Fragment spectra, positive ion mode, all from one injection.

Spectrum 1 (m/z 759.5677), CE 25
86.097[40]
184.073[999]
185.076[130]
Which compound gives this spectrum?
[M+H]+ of PC 34:2, C42H80NO8P. What was isolated is the M+1 isotope of that ion. tR 978 s.

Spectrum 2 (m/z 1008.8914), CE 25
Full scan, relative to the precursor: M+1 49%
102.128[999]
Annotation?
Best ion formula, uncertain: C65H118NO6+. Likely class: Glycerolipids. A better scan would help confirm this. tR 981 s.

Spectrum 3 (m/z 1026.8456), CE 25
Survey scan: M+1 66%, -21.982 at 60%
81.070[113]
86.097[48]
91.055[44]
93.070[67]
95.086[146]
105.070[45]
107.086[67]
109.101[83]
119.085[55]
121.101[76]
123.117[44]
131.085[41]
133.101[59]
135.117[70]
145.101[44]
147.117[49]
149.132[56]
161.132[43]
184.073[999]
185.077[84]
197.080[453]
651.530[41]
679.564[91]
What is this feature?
Fragments with one fitting formula: 149.132 C11H17+, 135.117 C10H15+, 133.101 C10H13+, 121.101 C9H13+, 119.085 C9H11+, 109.101 C8H13+, 107.086 C8H11+, 95.086 C7H11+, 93.070 C7H9+, 81.070 C6H9+. No confident formula. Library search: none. tR 984 s.

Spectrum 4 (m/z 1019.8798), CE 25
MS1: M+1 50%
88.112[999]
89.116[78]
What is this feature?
Best ion formula, uncertain: C66H116NO6+. What was isolated is the M+1 isotope of that ion. tR 985 s.

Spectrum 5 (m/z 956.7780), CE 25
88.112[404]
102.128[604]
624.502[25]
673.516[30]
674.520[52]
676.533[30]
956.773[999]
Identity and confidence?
Best ion formula, uncertain: C61H104NaO6+. What was isolated is the M+1 isotope of that ion. The spectrum may be mixed. tR 986 s.

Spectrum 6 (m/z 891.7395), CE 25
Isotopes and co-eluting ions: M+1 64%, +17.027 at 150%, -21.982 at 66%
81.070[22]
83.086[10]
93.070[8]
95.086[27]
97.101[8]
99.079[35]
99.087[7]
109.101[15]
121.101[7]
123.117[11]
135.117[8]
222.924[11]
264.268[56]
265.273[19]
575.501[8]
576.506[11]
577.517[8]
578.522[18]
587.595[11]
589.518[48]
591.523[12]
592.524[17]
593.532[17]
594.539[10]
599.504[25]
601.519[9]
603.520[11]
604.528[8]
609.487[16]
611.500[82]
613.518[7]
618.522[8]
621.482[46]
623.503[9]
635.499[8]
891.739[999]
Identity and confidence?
Likely formula C56H100O6 ([M+Na]+, ion C56H100NaO6+). Likely class: Glycerolipids. tR 989 s.
Assigned peaks: 81.070 C6H9+ | 83.086 C6H11+ | 93.070 C7H9+ | 95.086 C7H11+ | 97.101 C7H13+ | 109.101 C8H13+ | 121.101 C9H13+ | 123.117 C9H15+ | 135.117 C10H15+ | 575.501 C35H68NaO4+ | 577.517 C35H70NaO4+ | 592.524 C41H68O2+• | 593.532 C41H69O2+ | 594.539 C41H70O2+• | 611.500 C38H68NaO4+ | 635.499 C40H68NaO4+ | 891.739 C56H100NaO6+ (precursor)

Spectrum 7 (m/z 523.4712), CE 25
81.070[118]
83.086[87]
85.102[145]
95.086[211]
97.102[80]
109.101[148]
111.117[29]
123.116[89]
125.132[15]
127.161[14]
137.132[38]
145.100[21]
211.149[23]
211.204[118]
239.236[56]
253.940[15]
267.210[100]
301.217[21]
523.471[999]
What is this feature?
Best ion formula, uncertain: C33H63O4+. tR 994 s.
Assigned peaks: 81.070 C6H9+ | 83.086 C6H11+ | 85.102 C6H13+ | 95.086 C7H11+ | 97.102 C7H13+ | 109.101 C8H13+ | 111.117 C8H15+ | 123.116 C9H15+ | 125.132 C9H17+ | 137.132 C10H17+ | 211.149 C16H19+ | 239.236 C16H31O+ | 523.471 C33H63O4+ (precursor)

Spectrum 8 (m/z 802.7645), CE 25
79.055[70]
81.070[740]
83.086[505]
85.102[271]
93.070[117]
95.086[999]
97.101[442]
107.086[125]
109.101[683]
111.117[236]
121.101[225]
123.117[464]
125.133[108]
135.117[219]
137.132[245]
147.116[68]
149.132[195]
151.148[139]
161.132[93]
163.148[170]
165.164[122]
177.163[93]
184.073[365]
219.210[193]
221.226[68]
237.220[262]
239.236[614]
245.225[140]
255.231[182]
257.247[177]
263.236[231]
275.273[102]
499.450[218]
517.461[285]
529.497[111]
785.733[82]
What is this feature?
Fragments with one fitting formula: 165.164 C12H21+, 163.148 C12H19+, 161.132 C12H17+, 151.148 C11H19+, 149.132 C11H17+, 137.132 C10H17+, 135.117 C10H15+, 125.133 C9H17+, 123.117 C9H15+, 121.101 C9H13+, 111.117 C8H15+, 109.101 C8H13+, 107.086 C8H11+, 97.101 C7H13+, 95.086 C7H11+, 93.070 C7H9+, 85.102 C6H13+, 83.086 C6H11+, 81.070 C6H9+, 79.055 C6H7+. No confident formula. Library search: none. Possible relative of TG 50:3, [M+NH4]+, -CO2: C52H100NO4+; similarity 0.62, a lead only. tR 998 s.

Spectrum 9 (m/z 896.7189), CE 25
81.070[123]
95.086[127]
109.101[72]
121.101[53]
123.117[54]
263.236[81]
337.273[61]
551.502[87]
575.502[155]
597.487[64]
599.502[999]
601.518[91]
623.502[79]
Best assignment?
Fragments with one fitting formula: 123.117 C9H15+, 121.101 C9H13+, 109.101 C8H13+, 95.086 C7H11+, 81.070 C6H9+. No confident formula. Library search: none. The spectrum may be mixed. tR 999 s.

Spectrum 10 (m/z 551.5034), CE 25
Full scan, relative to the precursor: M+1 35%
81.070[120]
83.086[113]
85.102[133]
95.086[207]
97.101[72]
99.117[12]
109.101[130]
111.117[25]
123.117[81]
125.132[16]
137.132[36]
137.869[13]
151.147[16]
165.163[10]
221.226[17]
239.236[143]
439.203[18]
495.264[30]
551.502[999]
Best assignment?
Composition C35H67O4+; not identified further. Likely class: Glycerolipids. tR 1010 s.
Assigned peaks: 81.070 C6H9+ | 83.086 C6H11+ | 85.102 C6H13+ | 95.086 C7H11+ | 97.101 C7H13+ | 99.117 C7H15+ | 109.101 C8H13+ | 111.117 C8H15+ | 123.117 C9H15+ | 125.132 C9H17+ | 137.132 C10H17+ | 151.147 C11H19+ | 165.163 C12H21+ | 221.226 C16H29+ | 239.236 C16H31O+ | 551.502 C35H67O4+ (precursor)

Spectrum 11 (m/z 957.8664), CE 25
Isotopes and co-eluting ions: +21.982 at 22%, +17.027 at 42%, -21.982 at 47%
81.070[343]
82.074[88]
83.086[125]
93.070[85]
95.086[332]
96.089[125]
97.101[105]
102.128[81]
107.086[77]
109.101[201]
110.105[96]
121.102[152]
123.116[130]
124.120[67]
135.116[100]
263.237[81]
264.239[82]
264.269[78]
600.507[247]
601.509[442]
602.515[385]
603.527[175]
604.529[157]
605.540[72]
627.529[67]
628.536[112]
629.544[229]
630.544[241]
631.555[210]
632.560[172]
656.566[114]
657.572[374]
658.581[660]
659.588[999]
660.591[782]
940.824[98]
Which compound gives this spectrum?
Best ion formula, uncertain: C61H114NO6+. Likely class: Glycerolipids. What was isolated is the M+1 isotope of that ion. tR 1014 s.

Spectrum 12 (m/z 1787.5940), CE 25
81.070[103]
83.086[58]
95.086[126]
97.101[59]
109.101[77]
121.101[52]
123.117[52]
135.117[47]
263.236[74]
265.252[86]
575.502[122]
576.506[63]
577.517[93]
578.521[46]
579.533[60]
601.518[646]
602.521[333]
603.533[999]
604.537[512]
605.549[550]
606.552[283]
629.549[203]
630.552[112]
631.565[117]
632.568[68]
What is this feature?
Composition C114H212NO12+; not identified further. This ion alone may not settle the call. Much of the strong signal is not assigned to this ion. tR 1015 s.

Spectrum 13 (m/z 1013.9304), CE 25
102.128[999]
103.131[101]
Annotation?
Best ion formula, uncertain: C65H122NO6+. Likely class: Glycerolipids. What was isolated is the M+1 isotope of that ion. tR 1016 s.

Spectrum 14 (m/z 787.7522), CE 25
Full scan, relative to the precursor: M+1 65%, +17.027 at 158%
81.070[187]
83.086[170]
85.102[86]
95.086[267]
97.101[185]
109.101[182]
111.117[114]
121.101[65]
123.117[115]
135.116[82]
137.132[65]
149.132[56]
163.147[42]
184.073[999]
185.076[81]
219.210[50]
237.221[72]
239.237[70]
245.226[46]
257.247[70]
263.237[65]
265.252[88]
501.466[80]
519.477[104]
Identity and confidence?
Fragments with one fitting formula: 149.132 C11H17+, 137.132 C10H17+, 135.116 C10H15+, 123.117 C9H15+, 121.101 C9H13+, 111.117 C8H15+, 109.101 C8H13+, 97.101 C7H13+, 95.086 C7H11+, 85.102 C6H13+, 83.086 C6H11+, 81.070 C6H9+. No confident formula. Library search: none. tR 1018 s.

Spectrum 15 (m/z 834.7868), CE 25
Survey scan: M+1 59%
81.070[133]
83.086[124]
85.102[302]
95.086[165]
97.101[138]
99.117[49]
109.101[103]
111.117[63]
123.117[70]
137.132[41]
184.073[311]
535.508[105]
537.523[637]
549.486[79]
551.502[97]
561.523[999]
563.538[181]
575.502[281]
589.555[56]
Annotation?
Fragments with one fitting formula: 123.117 C9H15+, 111.117 C8H15+, 109.101 C8H13+, 97.101 C7H13+, 95.086 C7H11+, 85.102 C6H13+, 83.086 C6H11+, 81.070 C6H9+. No confident formula. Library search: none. tR 1021 s.

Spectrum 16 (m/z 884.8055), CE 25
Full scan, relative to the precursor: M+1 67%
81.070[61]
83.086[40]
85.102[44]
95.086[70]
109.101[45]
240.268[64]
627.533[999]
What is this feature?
Best ion formula, uncertain: C57H106NO5+. tR 1024 s.
Assigned peaks: 81.070 C6H9+ | 83.086 C6H11+ | 85.102 C6H13+ | 95.086 C7H11+ | 109.101 C8H13+ | 627.533 C41H71O4+

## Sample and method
Sample origin: Mus musculus
MS platform: Thermo Q Exactive Plus Orbitrap
Sample metadata: method: positive mode, reversed phase C18; genotype: wild type; treatment: 24 h fasting, no NAC; material: liver; chromatography: Reversed phase; ACQUITY UPLC CSH C18 (100 x 2.1mm,1.7um)
Data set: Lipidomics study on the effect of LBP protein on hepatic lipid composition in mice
